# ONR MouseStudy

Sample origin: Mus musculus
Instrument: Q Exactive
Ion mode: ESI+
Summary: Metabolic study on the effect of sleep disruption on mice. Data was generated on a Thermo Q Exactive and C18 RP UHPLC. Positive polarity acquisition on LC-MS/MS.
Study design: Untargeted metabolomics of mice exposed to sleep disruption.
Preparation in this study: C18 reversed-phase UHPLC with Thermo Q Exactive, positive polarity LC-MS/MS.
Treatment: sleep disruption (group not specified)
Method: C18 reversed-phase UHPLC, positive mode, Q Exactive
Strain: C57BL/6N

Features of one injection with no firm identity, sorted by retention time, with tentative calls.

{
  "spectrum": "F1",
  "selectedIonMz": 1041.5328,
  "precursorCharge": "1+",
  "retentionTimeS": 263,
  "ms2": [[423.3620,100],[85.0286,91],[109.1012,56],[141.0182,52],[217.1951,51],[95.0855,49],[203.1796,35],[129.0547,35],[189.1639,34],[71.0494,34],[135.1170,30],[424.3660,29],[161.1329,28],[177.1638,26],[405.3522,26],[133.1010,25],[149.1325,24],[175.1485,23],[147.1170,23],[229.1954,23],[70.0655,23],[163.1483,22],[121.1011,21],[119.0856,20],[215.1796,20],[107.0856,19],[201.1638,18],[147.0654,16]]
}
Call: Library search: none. No confident formula. Small ions: 163.1483 C12H19+, 161.1329 C12H17+, 149.1325 C11H17+, 147.1170 C11H15+, 135.1170 C10H15+, 133.1010 C10H13+, 121.1011 C9H13+, 119.0856 C9H11+, 109.1012 C8H13+, 107.0856 C8H11+, 95.0855 C7H11+, 85.0286 C4H5O2+, 71.0494 C4H7O+, 70.0655 C4H8N+.

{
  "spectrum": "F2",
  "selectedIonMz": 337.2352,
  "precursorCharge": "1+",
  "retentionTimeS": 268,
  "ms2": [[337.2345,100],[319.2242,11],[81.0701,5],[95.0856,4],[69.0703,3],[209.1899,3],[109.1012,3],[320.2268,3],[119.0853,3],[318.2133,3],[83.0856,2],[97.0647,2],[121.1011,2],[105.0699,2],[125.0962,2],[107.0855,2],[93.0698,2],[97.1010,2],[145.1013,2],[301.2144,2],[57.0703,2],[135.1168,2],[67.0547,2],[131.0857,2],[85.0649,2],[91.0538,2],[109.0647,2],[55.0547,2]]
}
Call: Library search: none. Tentative formulas, best first: C18H34NaO4+ 0.26. Precursor loses H2O to 319.2242, 2 H2O to 301.2144. Small ions: 135.1168 C10H15+, 131.0857 C10H11+, 121.1011 C9H13+, 119.0853 C9H11+, 109.1012 C8H13+, 107.0855 C8H11+, 105.0699 C8H9+, 97.1010 C7H13+, 95.0856 C7H11+, 93.0698 C7H9+, 91.0538 C7H7+, 83.0856 C6H11+, 81.0701 C6H9+, 69.0703 C5H9+, 67.0547 C5H7+, 57.0703 C4H9+, 55.0547 C4H7+.

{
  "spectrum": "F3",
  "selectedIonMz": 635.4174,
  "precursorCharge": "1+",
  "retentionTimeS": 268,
  "ms2": [[141.0183,100,"C6H5O4+"],[95.0856,50,"C7H11+"],[203.1797,43,"C15H23+"],[423.3624,41,"C30H47O+"],[109.1012,39,"C8H13+"],[121.1013,32,"C9H13+"],[107.0856,28,"C8H11+"],[135.1168,27,"C10H15+"],[177.1641,26,"C13H21+"],[133.1011,25,"C10H13+"],[163.1481,25,"C12H19+"],[175.1482,24,"C13H19+"],[149.1324,23,"C11H17+"],[161.1326,22,"C12H17+"],[217.1953,22,"C16H25+"],[229.1950,21,"C17H25+"],[147.1172,21,"C11H15+"],[189.1638,20,"C14H21+"],[441.3723,19,"C30H49O2+ (C6H10O7 lost)"],[201.1635,19,"C15H21+"],[119.0855,17,"C9H11+"],[215.1800,17,"C16H23+"],[81.0701,17,"C6H9+"],[219.1743,15,"C15H23O+"],[123.1171,15,"C9H15+"],[159.0293,15,"C6H7O5+"],[187.1480,13,"C14H19+"],[111.0806,13,"C7H11O+"]]
}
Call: Ion C36H59O9+, likely [M+H]+ of C36H58O9; structure open.
Structure candidates for C36H58O9 [M+H]+, most likely first: soyasapogenol B 3-O-beta-glucuronide, CC1(C)CC(O)C2(C)CCC3(C)C(=CCC4C5(C)CCC(OC6OC(C(=O)O)C(O)C(O)C6O)C(C)(CO)C5CCC43C)C2C1 (17%); none of these (83%)

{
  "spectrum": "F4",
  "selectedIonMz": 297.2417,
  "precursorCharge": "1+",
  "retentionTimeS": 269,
  "ms2": [[81.0701,100,"C6H9+"],[95.0856,100,"C7H11+"],[67.0546,75,"C5H7+"],[279.2315,63,"C18H31O2+ (H2O lost)"],[109.1012,51,"C8H13+ (C10H20O3 lost)"],[279.1956,27],[69.0703,27,"C5H9+"],[135.1168,27,"C10H15+ (C8H18O3 lost)"],[121.1012,26,"C9H13+ (C9H20O3 lost)"],[107.0856,25,"C8H11+ (C10H22O3 lost)"],[93.0700,24,"C7H9+"],[123.1168,24,"C9H15+ (C9H18O3 lost)"],[113.0962,23,"C7H13O+ (C11H20O2 lost)"],[147.1167,22,"C11H15+ (C7H18O3 lost)"],[133.1012,20,"C10H13+ (C8H20O3 lost)"],[85.1014,19,"C6H13+"],[83.0858,19,"C6H11+"],[261.2213,17,"C18H29O+ (2 H2O lost)"],[137.1325,17,"C10H17+ (C8H16O3 lost)"],[97.1013,17,"C7H13+"],[149.1325,16,"C11H17+ (C7H16O3 lost)"],[71.0859,15,"C5H11+"],[99.0805,14,"C6H11O+ (C12H22O2 lost)"],[79.0544,14,"C6H7+"],[280.2348,14],[119.0855,13,"C9H11+ (C9H22O3 lost)"],[243.2105,12,"C18H27+ (3 H2O lost)"],[159.1170,12,"C12H15+ (C6H18O3 lost)"]]
}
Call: A weak lead: FA 18:2;O, C18H32O3, [M+H]+. A better scan would help confirm this.

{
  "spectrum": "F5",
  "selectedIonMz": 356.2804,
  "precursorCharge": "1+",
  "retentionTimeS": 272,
  "ms2": [[321.2424,100,"C20H33O3+ (H2O + NH3 lost)"],[275.2007,98,"C18H27O2+ (C2H11NO2 lost)"],[81.0702,70,"C6H9+"],[153.0910,66,"C9H13O2+"],[95.0856,65,"C7H11+"],[107.0856,61,"C8H11+"],[109.1015,59,"C8H13+"],[93.0700,58,"C7H9+"],[293.2096,53,"C18H29O3+ (C2H9NO lost)"],[86.0966,50],[339.3383,48],[121.1015,43,"C9H13+"],[67.0546,40,"C5H7+"],[133.1014,39,"C10H13+"],[135.1168,38,"C10H15+"],[111.0804,36,"C7H11O+"],[147.1169,35,"C11H15+"],[105.0700,34,"C8H9+"],[85.0650,32,"C5H9O+"],[151.1119,32,"C10H15O+"],[69.0702,32,"C5H9+"],[119.0856,30,"C9H11+"],[276.2035,30],[125.0964,30,"C8H13O+"],[137.0961,30,"C9H13O+"],[149.0960,25,"C10H13O+"],[83.0858,24,"C6H11+"],[135.0808,23,"C9H11O+"]]
}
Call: Ion formula probably C20H38NO4+.

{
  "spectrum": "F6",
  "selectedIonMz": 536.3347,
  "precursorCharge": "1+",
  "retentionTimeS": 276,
  "ms2": [[184.0734,100,"C5H15NO4P+"],[104.1070,66,"C5H14NO+"],[86.0966,17,"C5H12N+"],[536.3347,8,"precursor"],[124.9999,6,"C2H6O4P+"],[185.0770,5],[60.0813,4,"C3H10N+"],[518.3245,3],[105.1103,3]]
}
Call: A weak lead: LPC 18:2;O, C26H50NO8P, [M+H]+.

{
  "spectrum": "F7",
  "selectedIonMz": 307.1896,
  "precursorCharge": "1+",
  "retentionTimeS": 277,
  "ms2": [[111.0441,100,"C6H7O2+ (C12H20O2 lost)"],[83.0493,58,"C5H7O+"],[289.1795,50,"C18H25O3+ (H2O lost)"],[261.1847,31,"C17H25O2+ (CH2O2 lost)"],[81.0701,29,"C6H9+"],[57.0340,22,"C3H5O+"],[307.1875,20,"precursor"],[95.0855,19,"C7H11+"],[177.1275,18,"C12H17O+ (C6H10O3 lost)"],[119.0856,18,"C9H11+ (C9H16O4 lost)"],[133.1012,17,"C10H13+ (C8H14O4 lost)"],[107.0491,17,"C7H7O+"],[93.0699,17,"C7H9+"],[107.0855,17,"C8H11+"],[135.0805,15,"C9H11O+ (C9H16O3 lost)"],[67.0546,15,"C5H7+"],[147.0806,13,"C10H11O+ (C8H16O3 lost)"],[79.0545,13,"C6H7+"],[233.1537,13,"C15H21O2+ (C3H6O2 lost)"],[105.0700,12,"C8H9+"],[109.1010,12,"C8H13+ (C10H14O4 lost)"],[159.1170,12,"C12H15+ (C6H12O4 lost)"],[271.1700,12,"C18H23O2+ (2 H2O lost)"],[109.0648,12,"C7H9O+ (C11H18O3 lost)"],[161.0964,12,"C11H13O+ (C7H14O3 lost)"],[131.0857,12,"C10H11+ (C8H16O4 lost)"],[145.1010,12,"C11H13+ (C7H14O4 lost)"],[55.0548,11,"C4H7+"]]
}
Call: A weak lead: FA 18:5;O2, C18H26O4, [M+H]+.

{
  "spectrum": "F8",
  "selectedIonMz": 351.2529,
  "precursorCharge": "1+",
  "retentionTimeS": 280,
  "ms2": [[81.0701,100,"C6H9+"],[351.2545,88,"precursor"],[259.2054,83,"C18H27O+ (C3H8O3 lost)"],[133.1012,83,"C10H13+"],[93.0698,79,"C7H9+"],[95.0855,79,"C7H11+"],[107.0856,77,"C8H11+"],[161.1325,76,"C12H17+ (C9H18O4 lost)"],[119.0856,72,"C9H11+"],[147.1166,65,"C11H15+"],[67.0546,64,"C5H7+"],[105.0699,64,"C8H9+"],[121.1012,58,"C9H13+"],[79.0544,54,"C6H7+"],[135.1168,51,"C10H15+"],[91.0543,47,"C7H7+"],[277.2159,47,"C18H29O2+ (C3H6O2 lost)"],[109.1013,43,"C8H13+"],[159.1169,41,"C12H15+ (C9H20O4 lost)"],[149.1327,41,"C11H17+"],[99.0806,39,"C6H11O+"],[69.0702,37,"C5H9+"],[195.0990,37],[241.1958,35,"C18H25+ (C3H10O4 lost)"],[71.0859,34,"C5H11+"],[145.1012,34,"C11H13+"],[83.0858,30,"C6H11+"],[175.1480,28,"C13H19+ (C8H16O4 lost)"]]
}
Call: Ion C21H35O4+, likely [M+H]+ of C21H34O4; structure open.

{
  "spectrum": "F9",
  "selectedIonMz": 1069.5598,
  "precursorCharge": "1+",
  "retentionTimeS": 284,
  "ms2": [[423.3618,100,"C30H47O+"],[85.0285,66,"C4H5O2+"],[127.0389,41,"C6H7O3+"],[145.0494,41,"C6H9O4+"],[203.1794,39,"C15H23+"],[95.0855,31,"C7H11+"],[135.1168,31,"C10H15+"],[141.0182,29,"C6H5O4+"],[217.1948,25,"C16H25+"],[424.3653,25],[71.0494,23,"C4H7O+"],[109.1013,22,"C8H13+"],[201.1636,21,"C15H21+"],[229.1950,20,"C17H25+"],[175.1481,19,"C13H19+"],[107.0854,19,"C8H11+"],[177.1640,19,"C13H21+"],[129.0545,18,"C6H9O3+"],[121.1011,17,"C9H13+"],[161.1326,17,"C12H17+"],[189.1637,17,"C14H21+"],[147.1169,16,"C11H15+"],[191.1792,16,"C14H23+"],[405.3524,16,"C30H45+"],[133.1014,14,"C10H13+"],[149.1327,14,"C11H17+"],[187.1477,11,"C14H19+"],[215.1801,11,"C16H23+"]]
}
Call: [M+H]+ of C54H84O21; probably Soyasaponin bg, CC1=C(O)C(=O)CC(OC2CC(C)(C)CC3C4=CCC5C6(C)CCC(OC7OC(C(=O)O)C(O)C(O)C7OC7OC(CO)C(O)C(O)C7OC7OC(C)C(O)C(O)C7O)C(C)(CO)C6CCC5(C)C4(C)CCC23C)O1 or a near isomer.
Structure candidates, most likely first: Soyasaponin bg, CC1=C(O)C(=O)CC(OC2CC(C)(C)CC3C4=CCC5C6(C)CCC(OC7OC(C(=O)O)C(O)C(O)C7OC7OC(CO)C(O)C(O)C7OC7OC(C)C(O)C(O)C7O)C(C)(CO)C6CCC5(C)C4(C)CCC23C)O1 as [M+H]+ (21%); Primulic acid, CC1OC(OC2C(OC3CCC4(C)C(CCC5(C)C4CC=C4C6CC(C)(C)CCC6(CO)C(O)CC45C)C3(C)C)OC(C(=O)O)C(OC3OC(COC4OC(CO)C(O)C(O)C4O)C(O)C(O)C3O)C2O)C(O)C(O)C1O as [M+H-2H2O]+ (3%); none of these (76%)

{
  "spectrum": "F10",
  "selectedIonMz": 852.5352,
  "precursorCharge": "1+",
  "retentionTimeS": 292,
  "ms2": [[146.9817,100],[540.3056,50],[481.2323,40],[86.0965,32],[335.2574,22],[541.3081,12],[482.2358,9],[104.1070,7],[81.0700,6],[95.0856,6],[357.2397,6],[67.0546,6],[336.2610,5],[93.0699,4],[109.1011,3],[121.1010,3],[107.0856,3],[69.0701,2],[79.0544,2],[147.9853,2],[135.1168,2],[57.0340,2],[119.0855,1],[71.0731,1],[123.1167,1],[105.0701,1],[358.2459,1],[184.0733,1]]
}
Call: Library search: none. No confident formula. Small ions: 104.1070 C5H14NO+, 95.0856 C7H11+, 86.0965 C5H12N+, 81.0700 C6H9+, 67.0546 C5H7+.
